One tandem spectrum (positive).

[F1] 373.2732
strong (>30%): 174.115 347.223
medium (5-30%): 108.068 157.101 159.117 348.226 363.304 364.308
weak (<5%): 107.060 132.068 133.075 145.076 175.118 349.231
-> Low-mass fragments fit 159.117 C12H15+, 157.101 C12H13+. Retention 9.1 min.

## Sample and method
Organism: Spongionella (sponge)
Method: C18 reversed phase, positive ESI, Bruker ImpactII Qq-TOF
Extract: dichloromethane-methanol (1:1)
Material: frozen sponge tissue
Setting: Solomon Islands
Dataset: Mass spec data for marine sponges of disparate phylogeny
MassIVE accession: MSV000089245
